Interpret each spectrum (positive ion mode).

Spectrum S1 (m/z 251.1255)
strong (>30%): 193.0835 [C9H14NaO3+] 251.1255 [C12H20NaO4+ (precursor)]
medium (5-30%): 83.0862 [C6H11+] 95.0859 [C7H11+] 98.9848 109.0652 [C7H9O+] 111.0443 [C6H7O2+] 121.1018 [C9H13+] 123.0426 [C5H8NaO2+] 123.0808 [C8H11O+] 125.0601 [C7H9O2+] 167.1072 [C10H15O2+] 241.1131
weak (<5%): 93.0705 [C7H9+] 107.9644 109.1015 [C8H13+] 163.1107 [C9H16NaO+] 233.1168 [C12H18NaO3+]
Assignment: Best ion formula, uncertain: C12H20NaO4+. Retention time: 5.3 min.

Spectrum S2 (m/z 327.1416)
strong (>30%): 123.0420 [C5H8NaO2+] 137.0574 [C6H10NaO2+] 197.0784 [C8H14NaO4+] 327.1407 [C14H24NaO7+ (precursor)]
medium (5-30%): 88.9883 89.0600 [C4H9O2+] 95.0165 121.0624 [C6H10NaO+] 123.0808 [C8H11O+] 125.0212 [C4H6NaO3+] 139.0360 179.0685 [C8H12NaO3+] 181.0842 [C8H14NaO3+] 193.0836 [C9H14NaO3+] 195.0997 [C9H16NaO3+] 246.2830 253.1045 [C11H18NaO5+] 280.2292
Assignment: Ion C14H24NaO7+, likely [M+Na]+ of C14H24O7; structure open. Retention time: 5.3 min.

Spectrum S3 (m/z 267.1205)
strong (>30%): 267.1206 [C12H20NaO5+ (precursor)]
medium (5-30%): 67.0551 [C5H7+] 69.0706 [C5H9+] 81.0705 [C6H9+] 83.0860 [C6H11+] 95.0861 [C7H11+] 109.0649 [C7H9O+] 109.1018 [C8H13+] 113.0604 [C6H9O2+] 123.0419 [C5H8NaO2+] 123.0809 [C8H11O+] 123.1172 [C9H15+] 137.0577 [C6H10NaO2+] 169.0861 [C9H13O3+] 179.1047 [C9H16NaO2+] 193.0842 [C9H14NaO3+] 209.0785 [C9H14NaO4+] 209.1164 [C10H18NaO3+]
Assignment: Ion C12H20NaO5+, likely [M+Na]+ of C12H20O5; structure open. Retention time: 5.4 min.

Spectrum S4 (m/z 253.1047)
strong (>30%): 123.0419 [C5H8NaO2+] 137.0577 [C6H10NaO2+] 179.0679 [C8H12NaO3+] 195.1004 [C9H16NaO3+] 253.1048 [C11H18NaO5+ (precursor)]
medium (5-30%): 57.0707 [C4H9+] 69.0706 [C5H9+] 81.0706 [C6H9+] 93.0704 [C7H9+] 95.0860 [C7H11+] 97.0653 [C6H9O+] 111.0807 [C7H11O+] 121.1014 [C9H13+] 123.0808 [C8H11O+] 125.0960 [C8H13O+] 135.1161 165.0894 [C8H14NaO2+] 217.1948
Assignment: Ion C11H18NaO5+, likely [M+Na]+ of C11H18O5; structure open. Retention time: 5.3 min.

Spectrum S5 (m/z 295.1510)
strong (>30%): 123.0418 [C5H8NaO2+] 295.1517 [C14H24NaO5+ (precursor)]
medium (5-30%): 57.0708 [C4H9+] 81.0705 [C6H9+] 85.0289 [C4H5O2+] 90.9770 95.0862 [C7H11+] 109.1016 [C8H13+] 121.1015 [C9H13+] 179.0678 [C8H12NaO3+] 179.1040 [C9H16NaO2+] 181.0840 [C8H14NaO3+] 195.0992 [C9H16NaO3+] 221.1160 [C11H18NaO3+] 235.1304 [C12H20NaO3+] 237.1095 277.2159 278.2202
Assignment: Best ion formula, uncertain: C14H24NaO5+. The call may need more than this one scan. Retention time: 5.5 min.
Candidates for C14H24O5 [M+Na]+, with the chance of each: CC(=O)OC1CC(C(C)(C)O)C(OC(C)=O)CC1C 0.17 | CC(=O)OCC(C)C1OCC(OC(C)=O)C(C)C1C 0.03 | CCC1(C(C)C)OC(OC(C)=O)C(OC(C)=O)C1C 0.03 | something else 0.77

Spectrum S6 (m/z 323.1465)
strong (>30%): 323.1466 [C15H24NaO6+ (precursor)]
medium (5-30%): 123.0421 [C5H8NaO2+] 123.0811 [C8H11O+] 137.0576 [C6H10NaO2+] 137.0960 [C9H13O+] 179.0684 [C8H12NaO3+] 193.0829 209.0782 235.1306 [C12H20NaO3+] 263.1234 265.1050 [C12H18NaO5+]
Assignment: Ion C15H24NaO6+, likely [M+Na]+ of C15H24O6; structure open. Retention time: 5.3 min.

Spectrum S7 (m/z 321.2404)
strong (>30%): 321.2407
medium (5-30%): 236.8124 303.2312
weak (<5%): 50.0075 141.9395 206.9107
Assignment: Best ion formula, uncertain: C18H34NaO3+. Retention time: 5.3 min.

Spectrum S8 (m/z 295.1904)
strong (>30%): 85.0290 [C4H5O2+] 101.0238 [C4H5O3+] 175.1117 [C12H15O+] 221.1170
medium (5-30%): 57.0708 [C4H9+] 83.0863 [C6H11+] 95.0859 [C7H11+] 123.0417 133.1014 [C10H13+] 137.0598 [C8H9O2+] 139.1120 [C9H15O+] 161.0960 [C11H13O+] 193.1224 [C12H17O2+] 203.1066 237.1100 239.1278 [C13H19O4+] 277.2156 295.1897 [C17H27O4+ (precursor)]
Assignment: Ion C17H27O4+, likely [M+H]+ of C17H26O4; structure open. Retention time: 5.4 min.

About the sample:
MS platform: Q Exactive
This injection: dose: 10 ug/ml
Title: samples run for paper
Keywords: negative mode
